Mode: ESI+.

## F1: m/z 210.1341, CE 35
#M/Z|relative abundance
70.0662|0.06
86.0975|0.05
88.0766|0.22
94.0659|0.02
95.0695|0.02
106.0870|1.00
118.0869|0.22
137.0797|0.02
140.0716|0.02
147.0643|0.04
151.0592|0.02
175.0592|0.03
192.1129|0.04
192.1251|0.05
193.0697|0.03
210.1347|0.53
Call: Likely bis-tris, OCCN(CCO)C(CO)(CO)CO (C8H19NO5, [M+H]+). Elutes at 4.6 min.
Candidates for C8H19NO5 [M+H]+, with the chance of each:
- bis-tris, OCCN(CCO)C(CO)(CO)CO: 0.85
- not listed: 0.15
Peaks:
- 70.0662 C4H8N+
- 86.0975 C5H12N+
- 88.0766 C4H10NO+
- 106.0870 C4H12NO2+
- 118.0869 C5H12NO2+ (loss of C3H8O3)
- 192.1251 C8H18NO4+ (loss of H2O)
- 210.1347 C8H20NO5+ precursor

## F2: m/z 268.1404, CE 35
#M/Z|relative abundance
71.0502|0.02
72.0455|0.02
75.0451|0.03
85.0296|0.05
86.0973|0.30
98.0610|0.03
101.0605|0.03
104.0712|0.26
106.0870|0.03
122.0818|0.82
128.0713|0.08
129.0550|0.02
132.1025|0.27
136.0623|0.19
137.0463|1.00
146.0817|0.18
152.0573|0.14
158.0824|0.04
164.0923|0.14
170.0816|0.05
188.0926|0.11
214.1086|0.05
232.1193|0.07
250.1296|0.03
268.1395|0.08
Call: Likely formula C11H17N5O3 ([M+H]+, ion C11H18N5O3+). A better scan would help confirm this. Elutes at 4.8 min.
Peaks:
- 85.0296 C4H5O2+
- 86.0973 C5H12N+
- 104.0712 C4H10NO2+
- 122.0818 C4H12NO3+
- 128.0713 C6H10NO2+
- 132.1025 C6H14NO2+
- 136.0623 C5H6N5+
- 137.0463 C5H5N4O+
- 146.0817 C6H12NO3+
- 152.0573 C5H6N5O+
- 170.0816 C8H12NO3+ (loss of C3H6N4)
- 214.1086 C11H12N5+ (loss of 3 H2O)
- 232.1193 C11H14N5O+ (loss of 2 H2O)
- 268.1395 C11H18N5O3+ precursor

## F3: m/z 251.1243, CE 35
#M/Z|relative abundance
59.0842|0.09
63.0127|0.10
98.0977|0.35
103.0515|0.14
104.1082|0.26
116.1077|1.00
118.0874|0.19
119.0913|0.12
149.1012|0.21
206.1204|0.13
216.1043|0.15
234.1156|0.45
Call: Small ions: 118.0874 C5H12NO2+, 116.1077 C6H14NO+, 104.1082 C5H14NO+, 98.0977 C6H12N+. Often a marker: 104.1082 (choline); isomers are possible. Elutes at 5.1 min.

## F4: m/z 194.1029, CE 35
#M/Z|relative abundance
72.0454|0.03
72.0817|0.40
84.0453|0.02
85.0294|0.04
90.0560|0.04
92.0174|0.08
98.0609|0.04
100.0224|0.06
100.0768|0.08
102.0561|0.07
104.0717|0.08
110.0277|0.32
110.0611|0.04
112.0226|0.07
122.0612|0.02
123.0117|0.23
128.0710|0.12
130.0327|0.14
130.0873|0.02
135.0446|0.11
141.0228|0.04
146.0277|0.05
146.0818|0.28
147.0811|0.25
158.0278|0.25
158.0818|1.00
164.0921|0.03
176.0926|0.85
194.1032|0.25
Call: Ion formula probably C7H16NO5+. The call may need more than this one scan. The spectrum may be mixed. Elutes at 5.2 min.
Peaks:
- 72.0817 C4H10N+
- 85.0294 C4H5O2+
- 98.0609 C5H8NO+ (loss of C2H8O4)
- 100.0768 C5H10NO+ (loss of C2H6O4)
- 102.0561 C4H8NO2+ (loss of C3H8O3)
- 104.0717 C4H10NO2+ (loss of C3H6O3)
- 128.0710 C6H10NO2+ (loss of CH6O3)
- 146.0818 C6H12NO3+ (loss of CH4O2)
- 158.0818 C7H12NO3+ (loss of 2 H2O)
- 176.0926 C7H14NO4+ (loss of H2O)
- 194.1032 C7H16NO5+ precursor

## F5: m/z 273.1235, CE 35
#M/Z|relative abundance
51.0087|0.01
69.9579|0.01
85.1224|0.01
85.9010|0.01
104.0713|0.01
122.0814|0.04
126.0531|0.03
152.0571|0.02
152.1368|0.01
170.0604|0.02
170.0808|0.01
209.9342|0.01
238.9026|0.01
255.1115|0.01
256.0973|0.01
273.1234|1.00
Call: Losses from the precursor: NH3 to 256.0973. Small ions: 122.0814 C4H12NO3+, 104.0713 C4H10NO2+. Elutes at 6.1 min.

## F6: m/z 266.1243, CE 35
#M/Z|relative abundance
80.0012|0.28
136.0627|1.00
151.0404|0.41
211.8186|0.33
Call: Composition C10H20NO7+; not identified further. A better scan would help confirm this. Much of the strong signal is not assigned to this ion. Elutes at 6.7 min.

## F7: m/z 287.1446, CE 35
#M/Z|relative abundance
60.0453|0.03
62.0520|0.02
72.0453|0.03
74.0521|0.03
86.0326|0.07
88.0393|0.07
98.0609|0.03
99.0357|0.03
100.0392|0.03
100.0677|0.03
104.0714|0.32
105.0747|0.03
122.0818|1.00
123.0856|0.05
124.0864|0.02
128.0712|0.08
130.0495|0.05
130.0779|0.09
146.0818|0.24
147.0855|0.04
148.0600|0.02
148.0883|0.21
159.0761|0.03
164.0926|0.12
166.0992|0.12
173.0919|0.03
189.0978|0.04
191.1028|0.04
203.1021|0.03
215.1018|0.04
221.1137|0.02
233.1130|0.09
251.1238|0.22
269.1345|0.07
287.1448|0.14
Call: Losses from the precursor: 2 H2O to 251.1238. Small ions: 146.0818 C6H12NO3+, 122.0818 C4H12NO3+, 104.0714 C4H10NO2+. Elutes at 6.9 min.

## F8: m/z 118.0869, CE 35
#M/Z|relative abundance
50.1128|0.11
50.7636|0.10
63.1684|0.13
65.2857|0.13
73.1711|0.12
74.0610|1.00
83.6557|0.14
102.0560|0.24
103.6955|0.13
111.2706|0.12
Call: Composition C5H12NO2+; not identified further. Elutes at 9.6 min.
Peaks:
- 74.0610 C3H8NO+ (loss of C2H4O)
- 102.0560 C4H8NO2+ (loss of CH4)

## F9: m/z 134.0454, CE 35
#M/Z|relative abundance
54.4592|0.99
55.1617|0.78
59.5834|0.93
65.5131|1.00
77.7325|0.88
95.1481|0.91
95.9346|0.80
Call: Composition C4H8NO4+; not identified further. A better scan would help confirm this. Much of the strong signal is not assigned to this ion. Elutes at 9.8 min.

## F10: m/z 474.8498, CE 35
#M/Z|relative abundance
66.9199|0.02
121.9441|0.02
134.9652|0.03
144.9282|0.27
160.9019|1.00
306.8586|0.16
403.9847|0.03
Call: Reads as inorganic or metal-containing ion. Elutes at 16.4 min.

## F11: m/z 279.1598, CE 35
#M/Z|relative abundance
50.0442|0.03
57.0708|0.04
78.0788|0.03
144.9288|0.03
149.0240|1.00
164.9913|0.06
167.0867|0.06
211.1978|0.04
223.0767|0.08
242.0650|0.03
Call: Likely formula C16H22O4 ([M+H]+, ion C16H23O4+). Elutes at 17.0 min.
Candidates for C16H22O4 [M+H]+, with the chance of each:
- Dibutyl phthalate, CCCCOC(=O)c1ccccc1C(=O)OCCCC: 0.30
- Diisobutyl phthalate, CC(C)COC(=O)c1ccccc1C(=O)OCC(C)C: 0.11
- not listed: 0.59
Peaks:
- 57.0708 C4H9+
- 149.0240 C8H5O3+
- 167.0867 C13H11+

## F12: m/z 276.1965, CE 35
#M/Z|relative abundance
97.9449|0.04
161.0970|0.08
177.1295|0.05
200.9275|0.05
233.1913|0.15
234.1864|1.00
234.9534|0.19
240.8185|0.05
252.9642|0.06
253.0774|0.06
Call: Ion formula probably C17H26NO2+. The call may need more than this one scan. Elutes at 18.4 min.
Candidates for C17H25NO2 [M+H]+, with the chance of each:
- CC(C)(C)c1cc(C2CC(=O)N2)cc(C(C)(C)C)c1O (in silico): 0.07
- 3-(3,5-ditert-butyl-2-hydroxyphenyl)prop-2-enamide, CC(C)(C)c1cc(C=CC(N)=O)c(O)c(C(C)(C)C)c1: 0.03
- not listed: 0.90
Peaks:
- 161.0970 C11H13O+
- 233.1913 C16H25O+ (loss of HNCO)
- 234.1864 C15H24NO+ (loss of C2H2O)

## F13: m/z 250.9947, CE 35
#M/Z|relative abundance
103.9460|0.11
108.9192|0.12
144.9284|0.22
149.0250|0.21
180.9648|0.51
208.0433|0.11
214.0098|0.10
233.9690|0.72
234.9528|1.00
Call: Reads as inorganic or metal-containing ion. Elutes at 18.6 min.

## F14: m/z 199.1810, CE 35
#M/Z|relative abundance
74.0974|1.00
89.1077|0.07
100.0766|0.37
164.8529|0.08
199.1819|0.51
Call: Likely formula C11H22N2O ([M+H]+, ion C11H23N2O+). Elutes at 24.9 min.
Candidates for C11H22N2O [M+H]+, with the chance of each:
- 3-cyclohexyl-1,1-diethylurea, CCN(CC)C(=O)NC1CCCCC1: 0.36
- not listed: 0.64
Peaks:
- 74.0974 C4H12N+
- 89.1077 C4H13N2+
- 100.0766 C5H10NO+ (loss of C6H13N)
- 199.1819 C11H23N2O+ precursor

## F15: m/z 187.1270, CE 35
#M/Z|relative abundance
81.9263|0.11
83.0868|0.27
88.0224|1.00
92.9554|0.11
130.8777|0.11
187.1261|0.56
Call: Ion formula probably C9H19N2S+. Elutes at 28.0 min.
Candidates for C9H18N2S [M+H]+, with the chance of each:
- 3-cyclohexyl-1,1-dimethylthiourea, CN(C)C(=S)NC1CCCCC1: 0.11
- 3-butyl-2,3,6,7-tetrahydro-1,4-thiazepin-5-amine, CCCCC1CSCCC(N)=N1: 0.04
- not listed: 0.85
Peaks:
- 83.0868 C6H11+
- 88.0224 C3H6NS+ (loss of C6H13N)
- 187.1261 C9H19N2S+ precursor

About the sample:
Sample origin: Mus musculus
Instrument: Thermo Q Exactive Orbitrap
Preparation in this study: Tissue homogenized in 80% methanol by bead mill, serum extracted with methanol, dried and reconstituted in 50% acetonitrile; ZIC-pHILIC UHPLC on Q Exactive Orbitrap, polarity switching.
Health: diabetic pregnancy (hyperglycemic)
Treatment: 13C-glucose infusion of dam for 3 hours
Genotype: Akita diabetic dam
Material: fetal heart
Time: embryonic day 10
Data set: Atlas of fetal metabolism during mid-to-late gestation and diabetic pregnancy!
